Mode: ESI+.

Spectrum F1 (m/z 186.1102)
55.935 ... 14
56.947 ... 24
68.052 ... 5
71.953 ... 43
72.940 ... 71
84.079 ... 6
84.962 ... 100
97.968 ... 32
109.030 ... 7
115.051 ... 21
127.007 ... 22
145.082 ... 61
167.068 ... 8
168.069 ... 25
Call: Tentative composition C12H13N2+. What was isolated is the M+1 isotope of that ion. Eluted at 8.0 min.

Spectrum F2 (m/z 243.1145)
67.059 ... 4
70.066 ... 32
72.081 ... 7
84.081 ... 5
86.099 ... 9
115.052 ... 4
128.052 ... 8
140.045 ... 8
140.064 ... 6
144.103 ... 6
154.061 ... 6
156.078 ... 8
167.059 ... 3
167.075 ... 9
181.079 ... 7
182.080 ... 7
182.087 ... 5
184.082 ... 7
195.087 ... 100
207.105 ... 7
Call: Tentative composition C14H15N2O2+. This scan alone may not settle the call. Much of the strong signal is not assigned to this ion. Eluted at 8.0 min.

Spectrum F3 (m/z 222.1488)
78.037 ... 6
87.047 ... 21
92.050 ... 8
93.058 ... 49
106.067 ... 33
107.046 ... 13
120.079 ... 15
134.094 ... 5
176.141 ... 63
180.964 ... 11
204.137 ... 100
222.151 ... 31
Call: Tentative composition C13H20NO2+. This spectrum alone may not be enough to confirm it. Eluted at 8.0 min.

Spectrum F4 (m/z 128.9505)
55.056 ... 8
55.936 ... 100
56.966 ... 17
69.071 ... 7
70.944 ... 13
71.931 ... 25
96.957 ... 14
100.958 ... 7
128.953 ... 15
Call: Likely inorganic or metal-containing ion. Eluted at 8.1 min.

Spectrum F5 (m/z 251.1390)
77.040 ... 10 = C6H5+
91.055 ... 4 = C7H7+
93.070 ... 4 = C7H9+
103.055 ... 22 = C8H7+
120.082 ... 100 = C8H10N+
251.136 ... 4
Call: [M+H]+ of C13H18N2O3; a weak lead is 2-[[(2S)-2-aminobutanoyl]amino]-3-phenylpropanoic acid, CCC(N)C(=O)NC(Cc1ccccc1)C(=O)O or something close to it. Likely class: Carboxylic acids and derivatives. Eluted at 8.1 min.

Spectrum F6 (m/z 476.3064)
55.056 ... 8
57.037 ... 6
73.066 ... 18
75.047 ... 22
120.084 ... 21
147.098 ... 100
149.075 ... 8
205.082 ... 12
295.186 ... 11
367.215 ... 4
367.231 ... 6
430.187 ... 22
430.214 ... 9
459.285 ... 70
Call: Tentative composition C20H46NO11+. This ion alone may not settle the call. Much of the strong signal is not assigned to this ion. Eluted at 8.2 min.

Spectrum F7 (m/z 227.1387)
54.036 ... 2
55.057 ... 3
58.069 ... 4
59.052 ... 2
68.050 ... 5 = C4H6N+
69.072 ... 6
70.069 ... 4
73.066 ... 3 = C4H9O+
80.050 ... 2 = C5H6N+
81.046 ... 5 = C4H5N2+
82.069 ... 4
84.084 ... 3
85.077 ... 4 = C4H9N2+
86.060 ... 2 = C4H8NO+
95.061 ... 30 = C5H7N2+
96.069 ... 19
97.074 ... 9
109.077 ... 7 = C6H9N2+
110.084 ... 8
113.071 ... 33 = C5H9N2O+
123.087 ... 2
124.105 ... 7
135.090 ... 2
140.067 ... 2
150.115 ... 2
153.066 ... 3 = C7H9N2O2+
153.135 ... 2
154.078 ... 17
165.138 ... 6
169.106 ... 7
181.083 ... 3
181.128 ... 2
190.929 ... 4
195.110 ... 3
210.134 ... 3
227.138 ... 100 = precursor
Call: Tentative composition C11H19N2O3+. This spectrum alone may not be enough to confirm it. Eluted at 8.2 min.
Candidates for C11H18N2O3 [M+H]+, with the chance of each: CC(C)C(NC(=O)C1=NCCCC1)C(=O)O (in silico), p=0.12; something else, p=0.88

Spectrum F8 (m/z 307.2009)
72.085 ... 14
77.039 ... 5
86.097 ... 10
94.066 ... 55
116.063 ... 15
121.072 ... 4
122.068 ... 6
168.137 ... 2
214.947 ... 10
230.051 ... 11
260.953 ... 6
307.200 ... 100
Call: By mass alone: 94.066 C6H8N+, 86.097 C5H12N+, 77.039 C6H5+. Often a marker: 86.097 (leucine or isoleucine immonium); isomers are possible. Candidate ion formulas, none certain: C17H27N2O3+ 0.38. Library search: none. Eluted at 8.2 min.

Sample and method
Source given for the study: vinegar
Acquired on: Agilent 5977B,  TripleTOF5600
Material: commercial vinegar
Title: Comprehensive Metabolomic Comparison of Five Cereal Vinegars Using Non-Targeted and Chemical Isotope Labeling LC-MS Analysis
